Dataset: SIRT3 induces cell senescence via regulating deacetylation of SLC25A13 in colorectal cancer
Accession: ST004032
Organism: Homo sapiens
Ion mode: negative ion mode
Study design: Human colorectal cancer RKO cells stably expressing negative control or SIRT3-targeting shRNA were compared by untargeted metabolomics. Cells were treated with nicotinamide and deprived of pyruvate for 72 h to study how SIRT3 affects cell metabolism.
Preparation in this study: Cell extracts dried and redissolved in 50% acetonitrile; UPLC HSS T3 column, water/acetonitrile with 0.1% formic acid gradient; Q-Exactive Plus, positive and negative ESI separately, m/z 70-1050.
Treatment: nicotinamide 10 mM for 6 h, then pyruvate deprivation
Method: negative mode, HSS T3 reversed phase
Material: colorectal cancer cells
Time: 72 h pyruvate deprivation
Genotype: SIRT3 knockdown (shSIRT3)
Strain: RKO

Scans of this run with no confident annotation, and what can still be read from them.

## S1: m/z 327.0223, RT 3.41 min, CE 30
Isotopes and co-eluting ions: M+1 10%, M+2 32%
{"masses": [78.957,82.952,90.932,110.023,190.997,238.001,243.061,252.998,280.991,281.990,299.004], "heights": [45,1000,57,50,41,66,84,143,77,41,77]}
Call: Likely inorganic or metal-containing ion. This scan alone may not settle the call. Estimated probability 0.78.

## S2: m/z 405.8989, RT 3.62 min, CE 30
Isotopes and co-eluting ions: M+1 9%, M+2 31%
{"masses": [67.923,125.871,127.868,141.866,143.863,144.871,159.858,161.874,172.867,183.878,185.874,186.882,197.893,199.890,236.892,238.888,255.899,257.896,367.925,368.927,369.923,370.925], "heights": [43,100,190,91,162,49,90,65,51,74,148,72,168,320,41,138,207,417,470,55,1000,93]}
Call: Likely inorganic or metal-containing ion. Estimated probability 0.80.

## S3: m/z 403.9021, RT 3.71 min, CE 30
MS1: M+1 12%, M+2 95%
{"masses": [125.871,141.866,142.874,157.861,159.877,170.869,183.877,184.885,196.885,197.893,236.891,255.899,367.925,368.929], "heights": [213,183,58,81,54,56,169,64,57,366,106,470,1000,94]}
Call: Likely inorganic or metal-containing ion. Estimated probability 0.80.

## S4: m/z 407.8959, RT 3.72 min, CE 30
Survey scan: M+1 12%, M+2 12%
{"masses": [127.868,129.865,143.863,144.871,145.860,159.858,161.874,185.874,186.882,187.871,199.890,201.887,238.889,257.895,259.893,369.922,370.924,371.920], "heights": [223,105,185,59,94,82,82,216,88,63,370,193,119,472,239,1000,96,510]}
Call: Likely inorganic or metal-containing ion. Estimated probability 0.80.

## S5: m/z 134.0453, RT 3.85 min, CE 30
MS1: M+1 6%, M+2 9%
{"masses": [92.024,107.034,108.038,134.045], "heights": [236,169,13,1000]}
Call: Mass differences fit HCN to 107.034. Ion formula probably C4H8NO4-. This scan alone may not settle the call.

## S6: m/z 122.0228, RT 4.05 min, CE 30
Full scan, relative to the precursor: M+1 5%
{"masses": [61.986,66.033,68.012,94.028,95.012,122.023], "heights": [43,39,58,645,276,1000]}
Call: Mass differences fit HCN to 95.012, CO to 94.028.

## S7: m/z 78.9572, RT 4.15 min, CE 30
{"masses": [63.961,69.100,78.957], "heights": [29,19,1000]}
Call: Likely inorganic or metal-containing ion. This scan alone may not settle the call. Estimated probability 0.78.

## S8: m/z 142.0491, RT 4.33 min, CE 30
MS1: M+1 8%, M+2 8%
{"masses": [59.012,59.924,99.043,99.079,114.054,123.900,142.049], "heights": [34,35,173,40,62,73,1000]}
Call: Mass differences fit CO to 114.054, HNCO to 99.043.

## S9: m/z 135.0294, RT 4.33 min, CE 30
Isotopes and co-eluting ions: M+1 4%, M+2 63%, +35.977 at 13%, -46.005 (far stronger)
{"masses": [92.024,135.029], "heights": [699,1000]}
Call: Ion formula probably C4H7O5-. Another ion of the same compound would help confirm this.

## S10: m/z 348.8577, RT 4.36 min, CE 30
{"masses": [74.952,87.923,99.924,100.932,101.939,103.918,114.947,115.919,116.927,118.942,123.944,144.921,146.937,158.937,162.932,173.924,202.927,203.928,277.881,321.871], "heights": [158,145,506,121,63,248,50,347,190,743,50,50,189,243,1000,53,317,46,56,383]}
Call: Likely inorganic or metal-containing ion. Estimated probability 0.80.

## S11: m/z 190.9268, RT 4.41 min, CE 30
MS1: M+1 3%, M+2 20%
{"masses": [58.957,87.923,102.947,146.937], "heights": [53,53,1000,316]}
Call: Likely inorganic or metal-containing ion. Estimated probability 0.80.

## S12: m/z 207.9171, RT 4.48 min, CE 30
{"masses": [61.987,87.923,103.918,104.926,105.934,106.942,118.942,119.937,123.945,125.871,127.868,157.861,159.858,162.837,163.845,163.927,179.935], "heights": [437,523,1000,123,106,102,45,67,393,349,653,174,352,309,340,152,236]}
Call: Likely inorganic or metal-containing ion. This scan alone may not settle the call. Estimated probability 0.78. The spectrum may be mixed.

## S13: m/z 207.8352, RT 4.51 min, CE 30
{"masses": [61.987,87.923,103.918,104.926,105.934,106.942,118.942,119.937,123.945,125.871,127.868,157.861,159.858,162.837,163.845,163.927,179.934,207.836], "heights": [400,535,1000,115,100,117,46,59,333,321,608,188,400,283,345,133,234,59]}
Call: Likely inorganic or metal-containing ion. Estimated probability 0.80. The spectrum may be mixed.

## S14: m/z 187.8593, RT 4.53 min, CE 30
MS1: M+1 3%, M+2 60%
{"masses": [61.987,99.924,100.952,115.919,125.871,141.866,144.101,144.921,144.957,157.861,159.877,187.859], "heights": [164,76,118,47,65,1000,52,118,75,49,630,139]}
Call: Likely inorganic or metal-containing ion. Estimated probability 0.80.

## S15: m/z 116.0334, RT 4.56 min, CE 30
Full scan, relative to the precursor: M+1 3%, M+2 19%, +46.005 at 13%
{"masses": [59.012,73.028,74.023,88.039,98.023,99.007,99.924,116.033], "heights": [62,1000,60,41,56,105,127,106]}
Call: Mass differences fit NH3 to 99.007, HNCO to 73.028.

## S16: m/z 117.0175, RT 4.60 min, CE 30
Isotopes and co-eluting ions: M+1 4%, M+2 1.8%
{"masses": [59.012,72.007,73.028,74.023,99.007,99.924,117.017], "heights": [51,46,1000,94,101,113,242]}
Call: Mass differences fit H2O to 99.007, CO2 to 73.028.

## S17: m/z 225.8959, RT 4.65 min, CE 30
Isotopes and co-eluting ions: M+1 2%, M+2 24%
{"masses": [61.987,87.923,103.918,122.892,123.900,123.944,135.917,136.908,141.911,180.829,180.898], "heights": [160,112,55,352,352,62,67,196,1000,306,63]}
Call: Likely inorganic or metal-containing ion. Estimated probability 0.80.

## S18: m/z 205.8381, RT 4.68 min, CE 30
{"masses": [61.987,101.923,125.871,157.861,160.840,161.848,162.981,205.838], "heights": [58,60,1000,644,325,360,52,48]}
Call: Likely inorganic or metal-containing ion. Estimated probability 0.80.

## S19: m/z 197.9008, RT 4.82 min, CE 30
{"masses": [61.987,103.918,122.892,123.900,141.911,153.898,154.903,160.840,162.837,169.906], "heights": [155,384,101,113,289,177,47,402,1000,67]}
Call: Likely inorganic or metal-containing ion. Estimated probability 0.80. The spectrum may be mixed.
